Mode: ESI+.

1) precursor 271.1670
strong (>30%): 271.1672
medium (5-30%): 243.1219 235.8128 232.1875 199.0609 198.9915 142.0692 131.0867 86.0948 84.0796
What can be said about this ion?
Best ion formula, uncertain: C13H23N2O4+. Another ion of the same compound would help confirm this. Retention time: 122 s.

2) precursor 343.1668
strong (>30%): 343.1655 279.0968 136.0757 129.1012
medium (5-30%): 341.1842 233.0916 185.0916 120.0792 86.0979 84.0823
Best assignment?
Small ions: 86.0979 C5H12N+, 84.0823 C5H10N+. Often a marker: 86.0979 (leucine or isoleucine immonium), 84.0823 (lysine or pipecolate immonium); isomers are possible. Retention time: 123 s.

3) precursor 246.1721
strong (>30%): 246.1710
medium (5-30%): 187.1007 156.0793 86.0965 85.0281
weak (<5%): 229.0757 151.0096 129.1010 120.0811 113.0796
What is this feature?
Best ion formula, uncertain: C12H24NO4+. Retention time: 124 s.

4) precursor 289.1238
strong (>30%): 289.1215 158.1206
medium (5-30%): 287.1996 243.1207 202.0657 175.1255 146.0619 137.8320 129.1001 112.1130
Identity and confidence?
Neutral losses: CH2O2 to 243.1207. Small ions: 112.1130 C7H14N+. Retention time: 124 s.

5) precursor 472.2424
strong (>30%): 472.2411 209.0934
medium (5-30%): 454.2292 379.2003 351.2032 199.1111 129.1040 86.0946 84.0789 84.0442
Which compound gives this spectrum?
Neutral losses: H2O to 454.2292. Retention time: 124 s.

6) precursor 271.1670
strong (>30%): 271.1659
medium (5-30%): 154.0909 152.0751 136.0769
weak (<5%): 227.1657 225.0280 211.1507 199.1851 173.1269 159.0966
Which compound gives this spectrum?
Best ion formula, uncertain: C13H23N2O4+. Another ion of the same compound would help confirm this. Retention time: 125 s.

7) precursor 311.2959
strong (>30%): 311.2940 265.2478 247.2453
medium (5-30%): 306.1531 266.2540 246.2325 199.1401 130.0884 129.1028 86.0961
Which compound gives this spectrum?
Small ions: 86.0961 C5H12N+. Often a marker: 86.0961 (leucine or isoleucine immonium); isomers are possible. Retention time: 126 s.

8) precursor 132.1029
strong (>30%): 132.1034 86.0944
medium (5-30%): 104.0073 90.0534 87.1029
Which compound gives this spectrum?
The ion is C6H14NO2+. This scan alone may not settle the call. Retention time: 127 s.

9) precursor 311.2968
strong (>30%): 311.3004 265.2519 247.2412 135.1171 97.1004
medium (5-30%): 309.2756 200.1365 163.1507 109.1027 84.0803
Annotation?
Small ions: 109.1027 C8H13+, 97.1004 C7H13+, 84.0803 C5H10N+. Often a marker: 84.0803 (lysine or pipecolate immonium); isomers are possible. Retention time: 128 s.

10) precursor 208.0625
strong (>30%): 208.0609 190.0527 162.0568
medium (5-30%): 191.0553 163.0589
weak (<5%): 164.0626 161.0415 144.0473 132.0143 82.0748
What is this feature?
Best ion formula, uncertain: C10H10NO4+. This scan alone may not settle the call. Retention time: 128 s.
Peak formulas, by exact mass: 162.0568 C9H8NO2+ (CH2O2 lost); 190.0527 C10H8NO3+ (H2O lost); 208.0609 C10H10NO4+ precursor

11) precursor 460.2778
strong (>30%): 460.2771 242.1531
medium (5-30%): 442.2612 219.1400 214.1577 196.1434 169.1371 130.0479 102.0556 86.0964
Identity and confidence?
C20H38N5O7+; most likely C20H37N5O7 as [M+H]+. No structure assigned. This scan alone may not settle the call. Retention time: 130 s.
Peak formulas, by exact mass: 86.0964 C5H12N+; 102.0556 C4H8NO2+; 219.1400 C14H19O2+; 460.2771 C20H38N5O7+ precursor

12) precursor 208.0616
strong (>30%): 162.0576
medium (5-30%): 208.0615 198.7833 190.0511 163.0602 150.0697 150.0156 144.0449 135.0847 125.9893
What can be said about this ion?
C10H10NO4+; most likely C10H9NO4 as [M+H]+. No structure assigned. This scan alone may not settle the call. Retention time: 131 s.
Peak formulas, by exact mass: 144.0449 C9H6NO+ (CH2O2 + H2O lost); 162.0576 C9H8NO2+ (CH2O2 lost); 190.0511 C10H8NO3+ (H2O lost); 208.0615 C10H10NO4+ precursor

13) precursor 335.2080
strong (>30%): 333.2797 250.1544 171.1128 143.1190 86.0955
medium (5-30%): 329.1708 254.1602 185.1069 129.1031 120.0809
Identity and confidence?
Small ions: 86.0955 C5H12N+. Often a marker: 86.0955 (leucine or isoleucine immonium); isomers are possible. Retention time: 132 s.

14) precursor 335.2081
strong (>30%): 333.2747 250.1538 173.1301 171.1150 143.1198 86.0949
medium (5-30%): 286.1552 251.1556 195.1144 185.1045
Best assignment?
Formula candidates: C17H27N4O3+ (score 0.14, explains 70%). Retention time: 133 s.

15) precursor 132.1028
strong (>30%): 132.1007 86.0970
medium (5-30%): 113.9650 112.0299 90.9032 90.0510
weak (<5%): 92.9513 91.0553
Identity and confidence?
Neutral losses: CH2O2 to 86.0970. Small ions: 86.0970 C5H12N+. Often a marker: 86.0970 (leucine or isoleucine immonium); isomers are possible. Formula candidates: C6H14NO2+ (score 0.18, explains 37%). Retention time: 134 s.

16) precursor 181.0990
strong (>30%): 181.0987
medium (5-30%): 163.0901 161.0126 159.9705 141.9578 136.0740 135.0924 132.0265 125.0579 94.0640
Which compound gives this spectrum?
Best ion formula, uncertain: C9H13N2O2+. This scan alone may not settle the call. Retention time: 135 s.

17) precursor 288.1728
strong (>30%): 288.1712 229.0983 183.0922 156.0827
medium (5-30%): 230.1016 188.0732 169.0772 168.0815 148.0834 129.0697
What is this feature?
Best ion formula, uncertain: C16H22N3O2+. Retention time: 137 s.
Peak formulas, by exact mass: 129.0697 C10H9+; 156.0827 C11H10N+; 168.0815 C12H10N+; 169.0772 C11H9N2+; 183.0922 C12H11N2+; 188.0732 C11H10NO2+; 229.0983 C13H13N2O2+ (C3H9N lost); 288.1712 C16H22N3O2+ precursor

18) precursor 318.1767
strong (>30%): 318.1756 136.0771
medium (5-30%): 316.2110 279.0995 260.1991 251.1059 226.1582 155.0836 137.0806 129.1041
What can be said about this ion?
No confident match or formula. Retention time: 138 s.

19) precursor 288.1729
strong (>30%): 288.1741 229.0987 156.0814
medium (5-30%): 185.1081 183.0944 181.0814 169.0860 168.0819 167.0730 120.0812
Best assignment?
Neutral losses: C3H9N to 229.0987. Formula candidates: C14H27NO3P+ (score 0.40, explains 69%); C16H22N3O2+ (score 0.13, explains 72%). Retention time: 138 s.

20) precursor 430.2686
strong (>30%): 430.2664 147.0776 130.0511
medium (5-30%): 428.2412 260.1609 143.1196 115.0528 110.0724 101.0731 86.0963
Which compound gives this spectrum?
Best ion formula, uncertain: C19H36N5O6+. Another ion of the same compound would help confirm this. Retention time: 138 s.
Peak formulas, by exact mass: 86.0963 C5H12N+; 101.0731 C4H9N2O+; 110.0724 C5H8N3+; 130.0511 C5H8NO3+; 143.1196 C7H15N2O+; 147.0776 C5H11N2O3+; 260.1609 C11H22N3O4+; 430.2664 C19H36N5O6+ precursor

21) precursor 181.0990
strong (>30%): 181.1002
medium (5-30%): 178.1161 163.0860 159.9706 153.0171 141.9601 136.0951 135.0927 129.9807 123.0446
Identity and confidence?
The ion is C9H13N2O2+. This scan alone may not settle the call. Retention time: 139 s.

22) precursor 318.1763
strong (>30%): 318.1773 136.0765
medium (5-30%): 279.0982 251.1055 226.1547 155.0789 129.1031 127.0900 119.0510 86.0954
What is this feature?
Small ions: 86.0954 C5H12N+. Retention time: 139 s.

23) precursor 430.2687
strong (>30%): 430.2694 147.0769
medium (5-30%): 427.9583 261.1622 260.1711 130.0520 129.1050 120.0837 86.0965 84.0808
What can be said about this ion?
Best ion formula, uncertain: C19H36N5O6+. Another ion of the same compound would help confirm this. Retention time: 139 s.
Peak formulas, by exact mass: 84.0808 C5H10N+; 86.0965 C5H12N+; 130.0520 C5H8NO3+; 147.0769 C5H11N2O3+; 260.1711 C10H22N5O3+; 430.2694 C19H36N5O6+ precursor

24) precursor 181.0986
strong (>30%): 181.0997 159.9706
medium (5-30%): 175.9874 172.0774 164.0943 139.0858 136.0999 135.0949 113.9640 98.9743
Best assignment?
The ion is C9H13N2O2+. This scan alone may not settle the call. Retention time: 140 s.

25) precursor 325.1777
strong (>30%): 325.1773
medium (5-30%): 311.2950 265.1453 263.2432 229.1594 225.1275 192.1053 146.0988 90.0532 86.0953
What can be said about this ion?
Best ion formula, uncertain: C16H25N2O5+. This scan alone may not settle the call. Retention time: 141 s.

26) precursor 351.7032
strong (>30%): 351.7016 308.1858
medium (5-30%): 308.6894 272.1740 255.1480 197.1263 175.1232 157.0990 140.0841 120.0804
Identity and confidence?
No confident match or formula. Retention time: 142 s.

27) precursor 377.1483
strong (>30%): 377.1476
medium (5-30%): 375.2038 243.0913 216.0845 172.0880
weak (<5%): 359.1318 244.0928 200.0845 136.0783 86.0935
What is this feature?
Tentatively Riboflavin, Cc1cc2nc3c(=O)[nH]c(=O)nc-3n(CC(O)C(O)C(O)CO)c2cc1C (C17H20N4O6, [M+H]+). Retention time: 144 s.
Peak formulas, by exact mass: 136.0783 C8H10NO+; 172.0880 C10H10N3+; 243.0913 C12H11N4O2+; 377.1476 C17H21N4O6+ precursor
Ranked candidates for C17H20N4O6 [M+H]+: Riboflavin, Cc1cc2nc3c(=O)[nH]c(=O)nc-3n(CC(O)C(O)C(O)CO)c2cc1C (0.56); Cc1ccc2c(nc3c(=O)[nH]c(=O)nc-3n2CC(O)C(O)C(O)CO)c1C (0.09); not listed (0.35)

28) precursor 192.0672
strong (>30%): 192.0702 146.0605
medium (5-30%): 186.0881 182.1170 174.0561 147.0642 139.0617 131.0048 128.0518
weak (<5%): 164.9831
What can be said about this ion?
[M+H]+ of C10H9NO3, probably (2-oxo-2,3-dihydro-1H-indol-3-yl)acetic acid, O=C(O)CC1C(O)=Nc2ccccc21. Class: Indoles and derivatives. Retention time: 145 s.
Peak formulas, by exact mass: 128.0518 C9H6N+ (CH2O2 + H2O lost); 146.0605 C9H8NO+ (CH2O2 lost); 174.0561 C10H8NO2+ (H2O lost)
Ranked candidates for C10H9NO3 [M+H]+: (2-oxo-2,3-dihydro-1H-indol-3-yl)acetic acid, O=C(O)CC1C(O)=Nc2ccccc21 (0.77); 4-hydroxy-1,2-dihydroquinoline-2-carboxylic acid, O=C(O)C1C=C(O)c2ccccc2N1 (0.03); not listed (0.20)

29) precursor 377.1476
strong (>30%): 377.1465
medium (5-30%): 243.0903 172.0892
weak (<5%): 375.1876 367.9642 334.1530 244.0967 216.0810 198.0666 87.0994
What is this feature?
Tentatively Riboflavin, Cc1cc2nc3c(=O)[nH]c(=O)nc-3n(CC(O)C(O)C(O)CO)c2cc1C (C17H20N4O6, [M+H]+). Class: Pteridines and derivatives. Retention time: 146 s.
Peak formulas, by exact mass: 198.0666 C11H8N3O+; 216.0810 C16H10N+; 377.1465 C17H21N4O6+ precursor
Ranked candidates for C17H20N4O6 [M+H]+: Riboflavin, Cc1cc2nc3c(=O)[nH]c(=O)nc-3n(CC(O)C(O)C(O)CO)c2cc1C (0.68); Cc1cc2nc(-c3nnco3)c(=O)n(CC(O)C(O)C(O)CO)c2cc1C (0.12); Cc1cc2nc3[nH]c(=O)n(CC(O)C(O)C(O)CO)c(=O)c3nc2cc1C (0.06); Cc1cccc2c1nc1c(=O)n(C)c(=O)nc-1n2CC(O)C(O)C(O)CO (0.06); not listed (0.08)

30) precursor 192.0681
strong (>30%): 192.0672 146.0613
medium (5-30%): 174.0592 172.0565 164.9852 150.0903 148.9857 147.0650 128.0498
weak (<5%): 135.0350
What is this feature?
C10H10NO3+; most likely C10H9NO3 as [M+H]+. No structure assigned. This scan alone may not settle the call. Retention time: 146 s.
Peak formulas, by exact mass: 128.0498 C9H6N+ (CH2O2 + H2O lost); 146.0613 C9H8NO+ (CH2O2 lost); 192.0672 C10H10NO3+ precursor
Ranked candidates for C10H9NO3 [M+H]+: (2-oxo-2,3-dihydro-1H-indol-3-yl)acetic acid, O=C(O)CC1C(O)=Nc2ccccc21 (0.35); not listed (0.65)

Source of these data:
Source: Mus musculus
Acquired on: maXis
Preparation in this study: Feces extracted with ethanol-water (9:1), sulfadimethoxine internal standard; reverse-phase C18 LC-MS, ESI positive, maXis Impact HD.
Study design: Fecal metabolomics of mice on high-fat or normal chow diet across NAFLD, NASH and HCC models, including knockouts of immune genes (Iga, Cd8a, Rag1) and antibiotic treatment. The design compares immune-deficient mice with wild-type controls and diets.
Material: feces
Extract: ethanol-water (9:1)
Genotype: Cd8a knockout
Strain: C57Bl/6
Time: 11 months
Antibiotics: none
Treatment: normal chow diet
Method: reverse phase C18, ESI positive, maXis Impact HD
Health: CD8KO
Project: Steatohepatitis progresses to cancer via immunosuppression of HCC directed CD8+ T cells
